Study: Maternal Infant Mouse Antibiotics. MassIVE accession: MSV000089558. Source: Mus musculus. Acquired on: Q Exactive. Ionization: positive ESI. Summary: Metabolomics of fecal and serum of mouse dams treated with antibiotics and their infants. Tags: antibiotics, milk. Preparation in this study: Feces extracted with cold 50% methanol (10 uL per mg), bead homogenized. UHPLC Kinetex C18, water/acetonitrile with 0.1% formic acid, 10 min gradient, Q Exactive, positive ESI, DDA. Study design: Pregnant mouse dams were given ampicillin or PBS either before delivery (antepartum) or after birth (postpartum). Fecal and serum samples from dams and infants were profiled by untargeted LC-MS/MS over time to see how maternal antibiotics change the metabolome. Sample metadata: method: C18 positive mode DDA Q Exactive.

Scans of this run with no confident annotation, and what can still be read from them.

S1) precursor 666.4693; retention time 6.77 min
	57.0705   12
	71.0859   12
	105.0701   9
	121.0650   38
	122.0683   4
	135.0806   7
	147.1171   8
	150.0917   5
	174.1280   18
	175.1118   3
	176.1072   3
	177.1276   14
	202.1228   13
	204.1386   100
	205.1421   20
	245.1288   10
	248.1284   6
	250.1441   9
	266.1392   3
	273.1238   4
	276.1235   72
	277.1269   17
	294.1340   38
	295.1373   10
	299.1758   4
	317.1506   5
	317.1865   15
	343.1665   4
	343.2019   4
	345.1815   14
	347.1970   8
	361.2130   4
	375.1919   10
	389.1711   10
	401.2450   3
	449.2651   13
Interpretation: Formula candidates: C36H64N3O8+ (score 0.85, explains 93%). Under C36H64N3O8+: fragment formulas: 449.2651 C24H37N2O6+, 361.2130 C20H29N2O4+, 347.1970 C19H27N2O4+, 345.1815 C19H25N2O4+, 317.1865 C18H25N2O3+, 317.1506 C17H21N2O4+, 294.1340 C15H20NO5+, 276.1235 C15H18NO4+, 273.1238 C15H17N2O3+, 250.1441 C14H20NO3+, 248.1284 C14H18NO3+, 245.1288 C14H17N2O2+, 204.1386 C13H18NO+, 202.1228 C13H16NO+, 177.1276 C12H17O+, 174.1280 C12H16N+, 150.0917 C9H12NO+, 147.1171 C11H15+, 135.0806 C9H11O+, 121.0650 C8H9O+, 105.0701 C8H9+, 71.0859 C5H11+, 57.0705 C4H9+.

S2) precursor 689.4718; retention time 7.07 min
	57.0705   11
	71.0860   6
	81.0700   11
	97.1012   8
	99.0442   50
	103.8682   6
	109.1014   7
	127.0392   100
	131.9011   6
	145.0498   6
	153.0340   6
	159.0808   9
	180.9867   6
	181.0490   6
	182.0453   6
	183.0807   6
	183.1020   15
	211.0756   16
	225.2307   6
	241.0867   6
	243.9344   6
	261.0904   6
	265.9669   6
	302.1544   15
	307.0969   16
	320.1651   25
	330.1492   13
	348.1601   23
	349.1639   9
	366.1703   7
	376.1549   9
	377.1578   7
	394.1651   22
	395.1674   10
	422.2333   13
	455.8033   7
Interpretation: Fragments with one fitting formula: 145.0498 C6H9O4+, 127.0392 C6H7O3+, 109.1014 C8H13+, 99.0442 C5H7O2+, 97.1012 C7H13+, 81.0700 C6H9+, 71.0860 C5H11+, 57.0705 C4H9+.

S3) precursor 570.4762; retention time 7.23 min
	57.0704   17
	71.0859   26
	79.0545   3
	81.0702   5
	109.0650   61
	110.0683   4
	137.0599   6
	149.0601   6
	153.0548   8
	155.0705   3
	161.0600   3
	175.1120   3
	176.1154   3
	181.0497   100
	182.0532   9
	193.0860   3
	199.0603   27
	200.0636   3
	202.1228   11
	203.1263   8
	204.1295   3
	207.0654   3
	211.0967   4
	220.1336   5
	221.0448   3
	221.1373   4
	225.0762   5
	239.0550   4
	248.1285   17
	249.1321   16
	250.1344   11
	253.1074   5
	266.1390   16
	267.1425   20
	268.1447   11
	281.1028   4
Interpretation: C33H64NO6+; most likely C33H60O6 as [M+NH4]+. No structure assigned.
Possible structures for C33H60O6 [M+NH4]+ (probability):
tris(2-ethylhexyl) cyclohexane-1,2,4-tricarboxylate, CCCCC(CC)COC(=O)C1CCC(C(=O)OCC(CC)CCCC)C(C(=O)OCC(CC)CCCC)C1: 0.19
tris(2-ethylhexyl) cyclohexane-1,2,3-tricarboxylate, CCCCC(CC)COC(=O)C1CCCC(C(=O)OCC(CC)CCCC)C1C(=O)OCC(CC)CCCC: 0.05
tris(2-ethylhexyl) cyclohexane-1,3,5-tricarboxylate, CCCCC(CC)COC(=O)C1CC(C(=O)OCC(CC)CCCC)CC(C(=O)OCC(CC)CCCC)C1: 0.05
tris(6-methylheptyl) cyclohexane-1,2,4-tricarboxylate, CC(C)CCCCCOC(=O)C1CCC(C(=O)OCCCCCC(C)C)C(C(=O)OCCCCCC(C)C)C1: 0.04
trioctyl cyclohexane-1,2,4-tricarboxylate, CCCCCCCCOC(=O)C1CCC(C(=O)OCCCCCCCC)C(C(=O)OCCCCCCCC)C1: 0.04
something else: 0.63
Assigned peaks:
266.1390 = C14H20NO4+
253.1074 = C13H17O5+
248.1285 = C14H18NO3+
225.0762 = C11H13O5+
220.1336 = C13H18NO2+
202.1228 = C13H16NO+
199.0603 = C9H11O5+
181.0497 = C9H9O4+
153.0548 = C8H9O3+
149.0601 = C9H9O2+
137.0599 = C8H9O2+
109.0650 = C7H9O+
81.0702 = C6H9+
71.0859 = C5H11+
57.0704 = C4H9+

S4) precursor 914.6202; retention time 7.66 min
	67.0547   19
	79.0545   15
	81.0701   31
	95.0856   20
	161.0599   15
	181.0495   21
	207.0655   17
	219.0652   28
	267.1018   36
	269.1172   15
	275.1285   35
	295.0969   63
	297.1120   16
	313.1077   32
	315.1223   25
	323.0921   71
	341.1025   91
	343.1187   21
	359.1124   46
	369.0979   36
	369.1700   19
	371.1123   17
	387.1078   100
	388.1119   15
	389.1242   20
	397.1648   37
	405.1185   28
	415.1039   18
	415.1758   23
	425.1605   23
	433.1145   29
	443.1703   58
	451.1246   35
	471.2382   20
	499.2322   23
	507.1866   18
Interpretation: Fragments with one fitting formula: 95.0856 C7H11+, 81.0701 C6H9+, 79.0545 C6H7+, 67.0547 C5H7+.

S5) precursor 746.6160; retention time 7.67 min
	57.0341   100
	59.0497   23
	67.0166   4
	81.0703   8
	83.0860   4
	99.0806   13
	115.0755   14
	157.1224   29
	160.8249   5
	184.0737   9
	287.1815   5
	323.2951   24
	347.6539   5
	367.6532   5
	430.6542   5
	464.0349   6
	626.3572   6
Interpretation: Formula candidates: C42H84NO9+ (score 0.81, explains 69%). If right, neutral C42H83NO9, [M+H]+. Under C42H84NO9+: fragments: 323.2951 C21H39O2+, 157.1224 C9H17O2+, 115.0755 C6H11O2+, 99.0806 C6H11O+, 81.0703 C6H9+, 59.0497 C3H7O+, 57.0341 C3H5O+.

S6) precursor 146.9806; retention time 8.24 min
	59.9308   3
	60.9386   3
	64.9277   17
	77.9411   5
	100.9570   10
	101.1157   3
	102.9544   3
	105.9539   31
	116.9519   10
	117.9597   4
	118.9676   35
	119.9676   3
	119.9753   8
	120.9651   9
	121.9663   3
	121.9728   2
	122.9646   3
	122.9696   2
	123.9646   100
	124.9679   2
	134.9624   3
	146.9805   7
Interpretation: Likely inorganic or metal-containing ion.
